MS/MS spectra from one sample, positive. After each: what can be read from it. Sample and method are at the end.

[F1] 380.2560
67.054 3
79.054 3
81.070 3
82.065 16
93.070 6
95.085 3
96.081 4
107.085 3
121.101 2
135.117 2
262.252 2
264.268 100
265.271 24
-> Probably SPBP 18:1;O2, C18H38NO5P, as [M+H]+. Eluted at 4.8 min.

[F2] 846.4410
69.034 4
107.087 4
119.086 100 C9H11+
120.090 9
129.056 2
133.066 2
135.081 31 C9H11O+
136.086 3
147.067 2
184.076 3
281.137 6 C15H21O5+
415.211 16 C24H31O6+
416.216 5
-> Ion formula probably C48H64NO12+. This ion alone may not settle the call. Eluted at 4.8 min.

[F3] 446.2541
69.034 6 C4H5O+
107.086 6 C8H11+
111.045 2
119.086 100 C9H11+
120.089 11
129.056 4
133.065 24 C9H9O+
135.081 33 C9H11O+
136.086 3
147.067 4
184.076 4
281.142 4
-> Likely formula C25H32O6 ([M+NH4]+, ion C25H36NO6+). Eluted at 4.8 min.
Possible structures for C25H32O6 [M+NH4]+ (probability): Cc1ccc(C2OC(C(O)CO)C3OC(c4ccc(C)c(C)c4)OC(C)C3O2)cc1C, p=13% | Cc1ccc(C2OC3COC(c4ccc(C(C)C)cc4)OC3C(C(O)CO)O2)cc1C, p=9% | Cc1ccc(C2OCC3OC(c4ccc(C(C)C)cc4)OC(C(O)CO)C3O2)cc1C, p=5% | other, p=73%

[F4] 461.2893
109.101 15 C8H13+
119.086 52 C9H11+
120.089 13
121.101 12 C9H13+
135.080 13 C9H11O+
155.085 18 C12H11+
173.096 23 C12H13O+
251.179 53 C19H23+
252.182 12
269.189 77 C19H25O+
270.193 19
287.200 100 C19H27O2+
288.203 25
461.289 21 C27H41O6+ (precursor)
-> Likely formula C27H40O6 ([M+H]+, ion C27H41O6+). Eluted at 4.8 min.

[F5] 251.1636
57.070 74 C4H9+ (*C(C)(C)C)
58.074 4
81.070 2
95.087 4
109.102 3
139.039 18 C7H7O3+
195.102 94 C11H15O3+ (*c1cc(C(=O)O)cc(C(C)(C)C)c1O)
196.105 13
227.959 4
251.164 100 C15H23O3+ (precursor)
-> Likely 3,5-Di-Tert-Butyl-4-Hydroxybenzoic Acid, CC(C)(C)c1cc(C(=O)O)cc(C(C)(C)C)c1O (C15H22O3, [M+H]+). Class: Benzene and substituted derivatives. Eluted at 4.8 min.
Possible structures for C15H22O3 [M+H]+ (probability): 3,5-Di-Tert-Butyl-4-Hydroxybenzoic Acid, CC(C)(C)c1cc(C(=O)O)cc(C(C)(C)C)c1O, p=70% | other, p=30%

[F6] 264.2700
57.070 69 C4H9+
58.074 3
69.070 4 C5H9+
81.070 4 C6H9+
82.065 17 C5H8N+
93.071 8 C7H9+
95.086 5 C7H11+
96.082 4 C6H10N+
191.108 7
209.120 13
218.913 3
219.178 8
247.172 3
264.268 100 C18H34N+ (precursor)
-> Ion formula probably C18H34N+. A better scan would help confirm this. Eluted at 4.8 min.

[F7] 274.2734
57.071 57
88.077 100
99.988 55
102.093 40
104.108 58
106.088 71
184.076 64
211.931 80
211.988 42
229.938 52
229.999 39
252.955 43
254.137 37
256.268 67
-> Unknown. Eluted at 4.8 min.

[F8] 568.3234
58.066 4 C3H8N+
59.074 13
86.097 22 C5H12N+
104.107 92 C5H14NO+
105.111 4
184.073 100 C5H15NO4P+
185.079 9
222.090 4
256.096 7 C15H14NO3+
301.004 4
312.125 9
368.191 3
423.245 13
468.208 3
-> A weak lead: PC 18:1;O2, C26H50NO10P, [M+H]+. Eluted at 4.8 min.

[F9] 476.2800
62.061 10 C2H8NO+
67.055 14 C5H7+
81.070 34 C6H9+
93.071 16 C7H9+
95.085 28 C7H11+
107.087 16
109.102 16
119.085 44 C9H11+
121.102 12 C9H13+
135.082 6
335.257 100 C21H35O3+
336.260 27
337.276 14
437.192 43
-> Probably LPE 18:3, C23H42NO7P, as [M+H]+. Eluted at 4.8 min.

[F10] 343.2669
55.055 6 C4H7+
57.071 13 C4H9+
67.055 18 C5H7+
69.071 22 C5H9+
77.006 12 C2H5OS+
81.070 29 C6H9+
83.086 17 C6H11+
95.016 100 C2H7O2S+
95.085 37 C7H11+
97.102 15
109.101 26 C8H13+
112.101 6
325.255 37 C20H37OS+ loss of H2O
326.262 8
-> Ion formula probably C20H39O2S+. Eluted at 4.8 min.
Possible structures for C20H38O2S [M+H]+ (probability): CCCCCC=CCC=CCCCCCCCCS(=O)CCO (in silico), p=16% | other, p=84%

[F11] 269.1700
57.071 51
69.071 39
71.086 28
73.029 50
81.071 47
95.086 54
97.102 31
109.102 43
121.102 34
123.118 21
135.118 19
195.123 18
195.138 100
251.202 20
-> Fragments with one fitting formula: 123.118 C9H15+, 97.102 C7H13+, 95.086 C7H11+, 81.071 C6H9+, 71.086 C5H11+, 69.071 C5H9+, 57.071 C4H9+. Eluted at 4.9 min.

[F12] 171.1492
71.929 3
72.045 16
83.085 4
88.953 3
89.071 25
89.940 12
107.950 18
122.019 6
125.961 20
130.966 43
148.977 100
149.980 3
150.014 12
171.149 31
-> Ion formula probably C9H19N2O+. Some main peaks are unassigned, so the spectrum may be mixed. Eluted at 4.9 min.

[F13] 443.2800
95.086 7 C7H11+
99.045 20 C5H7O2+
109.102 7
157.103 11
159.118 8
184.076 28
251.179 85 C19H23+
252.187 26 C19H24+•
253.196 8 C19H25+
269.189 100 C19H25O+
270.193 34
287.204 8
425.275 9
443.286 11
-> Ion formula C27H39O5+; adduct and structure open. A better scan would help confirm this. Eluted at 4.9 min.

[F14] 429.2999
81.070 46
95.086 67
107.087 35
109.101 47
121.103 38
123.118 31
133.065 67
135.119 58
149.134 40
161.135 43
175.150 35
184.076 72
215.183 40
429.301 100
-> Fragments with one fitting formula: 109.101 C8H13+, 95.086 C7H11+, 81.070 C6H9+. Eluted at 4.9 min.

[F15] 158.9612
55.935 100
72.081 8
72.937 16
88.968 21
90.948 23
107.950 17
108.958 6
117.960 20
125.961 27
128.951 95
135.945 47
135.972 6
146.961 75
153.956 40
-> Likely inorganic or metal-containing ion. Eluted at 4.9 min.

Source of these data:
Organism: Homo sapiens
MS platform: Q Exactive
Preparation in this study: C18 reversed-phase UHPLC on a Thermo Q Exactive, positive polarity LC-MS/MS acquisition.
Method: C18 RP-UHPLC, positive mode, Q Exactive
Material: blood plasma
Study: ONR HumanStudy
